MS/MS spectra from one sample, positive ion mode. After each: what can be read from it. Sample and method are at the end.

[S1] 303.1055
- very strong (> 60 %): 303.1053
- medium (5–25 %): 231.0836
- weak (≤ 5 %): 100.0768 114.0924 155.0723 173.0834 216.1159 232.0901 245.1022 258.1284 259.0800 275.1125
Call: Ion formula probably C12H16N4NaO4+. A better scan would help confirm this. Estimated probability 0.71. Retention time: 110 s.
Assigned peaks: 100.0768 C5H10NO+; 114.0924 C6H12NO+; 259.0800 C10H12N4NaO3+ (C2H4O lost); 275.1125 C11H16N4NaO3+ (CO lost); 303.1053 C12H16N4NaO4+ (precursor)

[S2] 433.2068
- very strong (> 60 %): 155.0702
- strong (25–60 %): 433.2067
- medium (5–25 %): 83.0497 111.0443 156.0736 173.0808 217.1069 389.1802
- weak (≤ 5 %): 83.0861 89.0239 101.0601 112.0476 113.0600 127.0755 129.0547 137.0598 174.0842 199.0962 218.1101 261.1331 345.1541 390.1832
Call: Tentatively 1,4,7,14,17,20-hexaoxacyclohexacosane-8,13,21,26-tetrone, O=C1CCCCC(=O)OCCOCCOC(=O)CCCCC(=O)OCCOCCO1 (C20H32O10, [M+H]+). Estimated probability 0.67. Retention time: 108 s.
Assigned peaks: 83.0497 C5H7O+; 111.0443 C6H7O2+; 127.0755 C7H11O2+; 129.0547 C6H9O3+; 217.1069 C10H17O5+; 389.1802 C18H29O9+ (C2H4O lost); 433.2067 C20H33O10+ (precursor)
Ranked candidates for C20H32O10 [M+H]+: 1,4,7,14,17,20-hexaoxacyclohexacosane-8,13,21,26-tetrone, O=C1CCCCC(=O)OCCOCCOC(=O)CCCCC(=O)OCCOCCO1 (67%); not listed (33%)

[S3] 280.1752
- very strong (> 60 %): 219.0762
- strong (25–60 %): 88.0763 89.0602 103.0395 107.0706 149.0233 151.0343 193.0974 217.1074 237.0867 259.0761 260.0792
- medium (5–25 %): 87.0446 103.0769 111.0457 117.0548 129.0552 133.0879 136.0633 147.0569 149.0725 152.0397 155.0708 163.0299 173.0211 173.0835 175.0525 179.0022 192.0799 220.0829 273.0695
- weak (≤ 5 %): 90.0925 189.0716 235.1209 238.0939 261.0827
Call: Ion formula probably C12H26NO6+. A better scan would help confirm this. Much of the strong signal is not assigned to this ion. Retention time: 110 s.

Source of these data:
Source: Homo sapiens
Instrument: Q Exactive
Study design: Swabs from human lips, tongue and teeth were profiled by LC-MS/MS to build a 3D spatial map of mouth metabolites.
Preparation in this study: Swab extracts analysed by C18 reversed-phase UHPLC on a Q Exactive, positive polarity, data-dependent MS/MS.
Method: C18 RP-UHPLC, Q Exactive, positive mode
Material: mouth swab
Data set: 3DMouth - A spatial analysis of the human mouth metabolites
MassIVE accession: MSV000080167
